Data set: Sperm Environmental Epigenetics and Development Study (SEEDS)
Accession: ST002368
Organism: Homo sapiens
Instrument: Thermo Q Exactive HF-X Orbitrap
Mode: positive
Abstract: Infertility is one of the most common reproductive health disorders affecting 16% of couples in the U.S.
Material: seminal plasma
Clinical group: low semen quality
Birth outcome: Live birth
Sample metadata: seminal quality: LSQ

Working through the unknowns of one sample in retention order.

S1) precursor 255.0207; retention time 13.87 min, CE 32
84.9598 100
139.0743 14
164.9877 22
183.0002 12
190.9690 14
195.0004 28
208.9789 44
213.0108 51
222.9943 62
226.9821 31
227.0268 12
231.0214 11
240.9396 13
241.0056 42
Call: Probably not a sample metabolite as such: calcium adduct ion, CaC6H15O6S+. Estimated probability 0.57. The spectrum may be mixed.

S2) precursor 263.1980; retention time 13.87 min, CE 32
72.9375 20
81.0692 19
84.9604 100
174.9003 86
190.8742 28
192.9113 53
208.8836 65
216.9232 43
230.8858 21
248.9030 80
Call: Reads as inorganic or metal-containing ion. Estimated probability 0.80. The spectrum may be mixed.

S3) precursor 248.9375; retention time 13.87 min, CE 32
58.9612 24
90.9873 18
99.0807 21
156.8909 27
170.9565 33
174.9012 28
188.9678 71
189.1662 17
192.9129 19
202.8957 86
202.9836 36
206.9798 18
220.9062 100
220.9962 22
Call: Reads as inorganic or metal-containing ion. Estimated probability 0.80. The spectrum may be mixed.

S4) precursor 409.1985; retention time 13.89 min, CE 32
55.0545 4 C4H7+
83.0853 4 C6H11+
373.1705 5
409.1970 100 C23H30NaO5+ precursor
Call: Ion C23H30NaO5+, likely [M+Na]+ of C23H30O5; structure open. Another ion of the same compound would help confirm this. Estimated probability 0.72.

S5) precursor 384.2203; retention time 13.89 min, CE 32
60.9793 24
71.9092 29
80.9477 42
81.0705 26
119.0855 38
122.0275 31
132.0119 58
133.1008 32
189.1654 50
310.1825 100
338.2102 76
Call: Fragments with one fitting formula: 133.1008 C10H13+, 119.0855 C9H11+, 81.0705 C6H9+. No formula scored well. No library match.

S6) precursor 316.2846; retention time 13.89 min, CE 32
57.0702 26 C4H9+
70.0652 24 C4H8N+
71.0857 21 C5H11+
74.0602 13 C3H8NO+
79.0743 6
85.1011 13 C6H13+
88.0758 69 C4H10NO+
102.0917 9 C5H12NO+
106.0864 100 C4H12NO2+
134.0813 17 C5H12NO3+
256.2656 7
298.3107 23
Call: Ion C18H38NO3+, likely [M+H]+ of C18H37NO3; structure open. Estimated probability 0.70. The spectrum may be mixed.
Candidates for C18H37NO3 [M+H]+, with the chance of each: N,N-bis(2-hydroxyethyl)tetradecanamide, CCCCCCCCCCCCCC(=O)N(CCO)CCO: 0.25 | none of these: 0.75

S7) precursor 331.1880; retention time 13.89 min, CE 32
83.0837 1
84.9591 1
98.9842 5
176.9893 1
299.1622 1 C17H24NaO3+ (CH4O lost)
319.7474 1
331.1884 100 C18H28NaO4+ precursor
Call: Tentative composition C18H28NaO4+. This scan alone may not settle the call. Estimated probability 0.90.

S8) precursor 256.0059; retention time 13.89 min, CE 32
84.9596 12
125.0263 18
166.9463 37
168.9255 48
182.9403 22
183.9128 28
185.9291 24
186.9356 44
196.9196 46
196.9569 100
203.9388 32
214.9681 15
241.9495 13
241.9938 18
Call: Reads as inorganic or metal-containing ion. Estimated probability 0.80.

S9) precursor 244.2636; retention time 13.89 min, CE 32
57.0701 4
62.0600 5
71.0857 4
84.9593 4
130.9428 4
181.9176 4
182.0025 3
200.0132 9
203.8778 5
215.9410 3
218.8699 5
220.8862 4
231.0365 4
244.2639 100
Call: Ion C15H34NO+, likely [M+H]+ of C15H33NO; structure open.

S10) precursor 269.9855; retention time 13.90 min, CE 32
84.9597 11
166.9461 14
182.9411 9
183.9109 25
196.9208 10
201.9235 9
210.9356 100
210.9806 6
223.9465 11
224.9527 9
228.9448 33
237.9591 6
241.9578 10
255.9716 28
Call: Reads as inorganic or metal-containing ion. Estimated probability 0.80.

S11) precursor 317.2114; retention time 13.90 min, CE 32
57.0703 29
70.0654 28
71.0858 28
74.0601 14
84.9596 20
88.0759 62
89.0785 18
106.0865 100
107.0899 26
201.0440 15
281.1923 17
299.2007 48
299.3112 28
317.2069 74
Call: Precursor loses H2O to 299.2007. Fragments with one fitting formula: 106.0865 C4H12NO2+, 88.0759 C4H10NO+, 74.0601 C3H8NO+, 71.0858 C5H11+, 70.0654 C4H8N+, 57.0703 C4H9+. No formula scored well. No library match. The spectrum may be mixed.

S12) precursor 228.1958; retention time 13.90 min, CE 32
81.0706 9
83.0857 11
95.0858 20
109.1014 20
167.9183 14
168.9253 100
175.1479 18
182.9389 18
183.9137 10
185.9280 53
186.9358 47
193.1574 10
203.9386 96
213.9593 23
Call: Tentative composition C13H26NO2+. This spectrum alone may not be enough to confirm it. Some main peaks are unassigned, so the spectrum may be mixed. The spectrum may be mixed.

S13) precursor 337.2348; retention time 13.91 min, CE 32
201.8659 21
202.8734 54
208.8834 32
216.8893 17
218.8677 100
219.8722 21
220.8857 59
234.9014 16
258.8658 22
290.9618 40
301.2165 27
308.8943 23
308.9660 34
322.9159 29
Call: Tentative composition C18H34NaO4+. Another ion of the same compound would help confirm this. The spectrum may be mixed.

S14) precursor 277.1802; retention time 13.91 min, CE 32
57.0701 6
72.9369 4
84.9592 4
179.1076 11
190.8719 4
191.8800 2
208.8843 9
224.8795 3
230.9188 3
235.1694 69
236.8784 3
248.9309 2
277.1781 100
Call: Precursor loses C2H2O to 235.1694. Fragments with one fitting formula: 57.0701 C4H9+. Candidate ion formulas, none certain: C17H25O3+ 0.21. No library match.

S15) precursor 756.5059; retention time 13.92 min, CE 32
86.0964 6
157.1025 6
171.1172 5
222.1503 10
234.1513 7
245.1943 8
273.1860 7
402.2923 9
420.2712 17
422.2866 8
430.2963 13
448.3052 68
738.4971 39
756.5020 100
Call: Precursor loses H2O to 738.4971. Fragments with one fitting formula: 171.1172 C13H15+, 86.0964 C5H12N+. No formula scored well. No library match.

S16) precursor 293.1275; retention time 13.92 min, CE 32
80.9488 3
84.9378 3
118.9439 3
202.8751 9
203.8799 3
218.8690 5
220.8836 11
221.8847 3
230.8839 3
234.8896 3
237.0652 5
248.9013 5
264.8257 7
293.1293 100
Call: Tentative composition C14H23NaO3P+. Another ion of the same compound would help confirm this.

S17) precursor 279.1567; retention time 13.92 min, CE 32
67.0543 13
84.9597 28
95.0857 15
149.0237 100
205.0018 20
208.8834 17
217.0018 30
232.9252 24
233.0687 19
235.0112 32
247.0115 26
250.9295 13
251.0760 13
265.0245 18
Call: Tentative composition C14H24NaO4+. This spectrum alone may not be enough to confirm it. The spectrum may be mixed.

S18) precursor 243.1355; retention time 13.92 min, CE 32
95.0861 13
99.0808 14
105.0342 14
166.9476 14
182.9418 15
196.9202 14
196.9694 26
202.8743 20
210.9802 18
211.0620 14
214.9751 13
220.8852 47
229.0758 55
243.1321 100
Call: Fragments with one fitting formula: 99.0808 C6H11O+, 95.0861 C7H11+. No formula scored well. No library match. The spectrum may be mixed.

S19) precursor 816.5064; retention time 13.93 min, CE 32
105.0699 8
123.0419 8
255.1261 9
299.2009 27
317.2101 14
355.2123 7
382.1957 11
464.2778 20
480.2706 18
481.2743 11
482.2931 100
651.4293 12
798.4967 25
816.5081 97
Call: Precursor loses H2O to 798.4967. Fragments with one fitting formula: 105.0699 C8H9+. No formula scored well. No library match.

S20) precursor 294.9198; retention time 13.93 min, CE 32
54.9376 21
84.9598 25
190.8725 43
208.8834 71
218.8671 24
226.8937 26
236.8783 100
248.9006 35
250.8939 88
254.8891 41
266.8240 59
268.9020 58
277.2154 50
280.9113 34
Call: Reads as inorganic or metal-containing ion. Estimated probability 0.80. The spectrum may be mixed.

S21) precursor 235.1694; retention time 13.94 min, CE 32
57.0702 9 C4H9+ from *C(C)(C)C
84.9600 1
106.9641 1
123.0440 1
179.1069 19 C11H15O2+ from *c1cc(C=O)cc(C(C)(C)C)c1O
188.9149 1
189.0426 1
206.9275 1
207.0523 1
235.1694 100 C15H23O2+ precursor
Call: Likely 3,5-Ditert-butyl-4-hydroxybenzaldehyde, CC(C)(C)c1cc(C=O)cc(C(C)(C)C)c1O (C15H22O2, [M+H]+). Estimated probability 0.87.
Candidates for C15H22O2 [M+H]+, with the chance of each: 3,5-Ditert-butyl-4-hydroxybenzaldehyde, CC(C)(C)c1cc(C=O)cc(C(C)(C)C)c1O: 0.87 | 3,5-Di-tert-butylsalicylaldehyde, CC(C)(C)c1cc(C=O)c(O)c(C(C)(C)C)c1: 0.06 | none of these: 0.07

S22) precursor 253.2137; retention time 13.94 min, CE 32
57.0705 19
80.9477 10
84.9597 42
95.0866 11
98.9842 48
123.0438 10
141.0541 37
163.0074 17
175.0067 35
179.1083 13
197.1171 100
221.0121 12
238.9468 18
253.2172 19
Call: Fragments with one fitting formula: 57.0705 C4H9+. No formula scored well. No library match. The spectrum may be mixed.

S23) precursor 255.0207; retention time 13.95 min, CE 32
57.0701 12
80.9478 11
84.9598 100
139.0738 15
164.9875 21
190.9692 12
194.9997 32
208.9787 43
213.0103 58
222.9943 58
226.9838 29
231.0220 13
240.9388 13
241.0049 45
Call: Probably not a sample metabolite as such: calcium adduct ion, CaC6H15O6S+. Estimated probability 0.57.

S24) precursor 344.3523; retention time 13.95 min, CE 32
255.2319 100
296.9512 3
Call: Candidate ion formulas, none certain: C21H46NO2+ 0.21. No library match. The spectrum may be mixed.

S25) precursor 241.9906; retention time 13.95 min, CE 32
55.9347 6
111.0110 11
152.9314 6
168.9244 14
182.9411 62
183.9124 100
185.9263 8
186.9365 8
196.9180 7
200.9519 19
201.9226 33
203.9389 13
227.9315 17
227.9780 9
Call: Reads as inorganic or metal-containing ion. Estimated probability 0.80.

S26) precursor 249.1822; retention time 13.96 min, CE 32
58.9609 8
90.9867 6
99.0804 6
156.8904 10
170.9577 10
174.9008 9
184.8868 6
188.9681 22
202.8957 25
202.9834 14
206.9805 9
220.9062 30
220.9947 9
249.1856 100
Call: Reads as inorganic or metal-containing ion. Estimated probability 0.80. The spectrum may be mixed.

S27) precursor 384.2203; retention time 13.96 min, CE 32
67.0542 18 C5H7+
79.0540 19 C6H7+
81.0697 24 C6H9+
91.0542 31 C7H7+
105.0699 55 C8H9+
119.0856 60 C9H11+
121.1012 19 C9H13+
122.0272 54 C3H8NO2S+
133.1009 55 C10H13+
147.0806 24 C10H11O+
147.1169 37 C11H15+
189.1639 100 C14H21+
203.1799 52 C15H23+
231.1737 43 C16H23O+
Call: Ion C20H34NO4S+, likely [M+H]+ of C20H33NO4S; structure open. Estimated probability 0.72.

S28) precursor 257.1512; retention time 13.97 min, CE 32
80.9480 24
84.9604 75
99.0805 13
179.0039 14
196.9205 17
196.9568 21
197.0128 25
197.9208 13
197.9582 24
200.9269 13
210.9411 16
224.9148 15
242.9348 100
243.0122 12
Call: Composition C15H22NaO2+; not identified further. Another ion of the same compound would help confirm this. Some main peaks are unassigned, so the spectrum may be mixed. The spectrum may be mixed.

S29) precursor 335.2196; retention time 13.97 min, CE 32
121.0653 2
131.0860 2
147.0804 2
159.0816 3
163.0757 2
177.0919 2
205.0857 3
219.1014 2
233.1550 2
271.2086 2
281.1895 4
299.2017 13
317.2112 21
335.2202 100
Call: Tentative composition C18H32NaO4+. This scan alone may not settle the call.
